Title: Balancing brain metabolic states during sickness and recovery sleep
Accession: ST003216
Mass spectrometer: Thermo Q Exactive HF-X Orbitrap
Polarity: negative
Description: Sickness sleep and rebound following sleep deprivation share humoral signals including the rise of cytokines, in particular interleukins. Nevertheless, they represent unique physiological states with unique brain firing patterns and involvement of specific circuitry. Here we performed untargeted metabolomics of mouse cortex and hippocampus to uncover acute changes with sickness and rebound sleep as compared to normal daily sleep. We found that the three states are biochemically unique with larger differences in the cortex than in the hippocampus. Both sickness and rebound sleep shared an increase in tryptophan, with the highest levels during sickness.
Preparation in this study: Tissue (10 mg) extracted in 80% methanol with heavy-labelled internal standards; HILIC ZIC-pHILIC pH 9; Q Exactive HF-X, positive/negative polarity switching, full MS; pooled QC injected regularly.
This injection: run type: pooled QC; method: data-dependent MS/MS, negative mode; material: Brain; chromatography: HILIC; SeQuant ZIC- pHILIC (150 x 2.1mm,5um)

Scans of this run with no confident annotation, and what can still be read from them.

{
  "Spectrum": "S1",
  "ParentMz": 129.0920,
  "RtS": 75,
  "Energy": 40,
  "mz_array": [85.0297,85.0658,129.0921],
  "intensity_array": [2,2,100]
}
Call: Likely formula C7H14O2 ([M-H]-, ion C7H13O2-). A better scan would help confirm this. Estimated probability 0.92.
Structure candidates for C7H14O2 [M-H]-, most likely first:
- 2,2-Dimethylpentanoic acid, CCCC(C)(C)C(=O)O: 14%
- 2-Ethyl-2-methylbutanoic acid, CCC(C)(CC)C(=O)O: 9%
- alpha-ethyl valeric acid, CCCC(CC)C(=O)O: 7%
- 2-methylhexanoic acid, CCCCC(C)C(=O)O: 7%
- 3,4-dimethyl valeric acid, CC(C)C(C)CC(=O)O: 6%
- something else: 57%
Peak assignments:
- 85.0297: C4H5O2-
- 85.0658: C5H9O-
- 129.0921: C7H13O2- precursor

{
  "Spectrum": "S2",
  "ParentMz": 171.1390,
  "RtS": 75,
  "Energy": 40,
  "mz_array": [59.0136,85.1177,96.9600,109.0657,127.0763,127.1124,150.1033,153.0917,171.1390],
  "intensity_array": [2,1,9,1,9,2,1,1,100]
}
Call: Likely formula C10H20O2 ([M-H]-, ion C10H19O2-). Estimated probability 0.99.
Peak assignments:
- 59.0136: C2H3O2-
- 109.0657: C7H9O-
- 127.0763: C7H11O2-
- 127.1124: C8H15O-
- 171.1390: C10H19O2- precursor

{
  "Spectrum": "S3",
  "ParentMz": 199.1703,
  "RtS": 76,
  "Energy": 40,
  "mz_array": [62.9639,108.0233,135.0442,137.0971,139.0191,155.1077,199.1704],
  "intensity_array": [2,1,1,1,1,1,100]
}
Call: Tentative composition C12H23O2-.

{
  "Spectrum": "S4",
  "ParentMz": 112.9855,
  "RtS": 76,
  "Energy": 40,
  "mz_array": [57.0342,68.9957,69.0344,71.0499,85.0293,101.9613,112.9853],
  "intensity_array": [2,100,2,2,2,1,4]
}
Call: [M-H]- of C2HF3O2, probably Trifluoroacetic acid, O=C(O)C(F)(F)F. Class: Carboxylic acids and derivatives. Estimated probability 0.82.
Structure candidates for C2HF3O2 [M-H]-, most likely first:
- Trifluoroacetic acid, O=C(O)C(F)(F)F: 82%
- something else: 18%
Peak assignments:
- 68.9957: CF3-
- 112.9853: C2F3O2- precursor

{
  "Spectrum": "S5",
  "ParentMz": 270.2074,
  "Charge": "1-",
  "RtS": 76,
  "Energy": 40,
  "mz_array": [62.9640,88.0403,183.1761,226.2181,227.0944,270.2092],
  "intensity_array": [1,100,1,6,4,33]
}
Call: Likely N-Dodecanoyl-N-methylglycine, CCCCCCCCCCCC(=O)N(C)CC(=O)O or a close isomer (C15H29NO3, [M-H]-). Estimated probability 0.80.
Structure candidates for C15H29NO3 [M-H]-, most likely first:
- N-Dodecanoyl-N-methylglycine, CCCCCCCCCCCC(=O)N(C)CC(=O)O: 80%
- 2-(dodecanoylamino)propanoic acid, CCCCCCCCCCCC(=O)NC(C)C(=O)O: 6%
- something else: 14%
Peak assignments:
- 88.0403: C3H6NO2-
- 226.2181: C14H28NO-
- 270.2092: C15H28NO3- precursor

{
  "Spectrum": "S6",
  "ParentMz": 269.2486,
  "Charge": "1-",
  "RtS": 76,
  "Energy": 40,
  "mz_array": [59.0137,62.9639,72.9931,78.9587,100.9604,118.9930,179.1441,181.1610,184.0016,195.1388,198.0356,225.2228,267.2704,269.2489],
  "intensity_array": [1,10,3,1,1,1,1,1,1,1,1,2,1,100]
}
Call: The ion is C17H33O2-. A better scan would help confirm this.

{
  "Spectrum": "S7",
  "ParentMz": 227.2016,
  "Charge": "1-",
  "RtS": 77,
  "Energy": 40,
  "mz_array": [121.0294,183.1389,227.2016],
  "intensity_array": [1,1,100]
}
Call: Likely formula C14H28O2 ([M-H]-, ion C14H27O2-). Estimated probability 0.77.
Structure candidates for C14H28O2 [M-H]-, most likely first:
- Hexanal octane-1,3-diol acetal, CCCCCC1CCOC(CCCCC)O1: 11%
- something else: 89%
Peak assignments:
- 183.1389: C11H19O2-
- 227.2016: C14H27O2- precursor

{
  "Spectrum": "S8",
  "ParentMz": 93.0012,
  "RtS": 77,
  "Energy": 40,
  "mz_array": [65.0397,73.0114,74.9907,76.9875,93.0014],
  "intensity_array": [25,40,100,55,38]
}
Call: Tentative composition C2H5O2S-. Another ion of the same compound would help confirm this. The spectrum may be mixed.
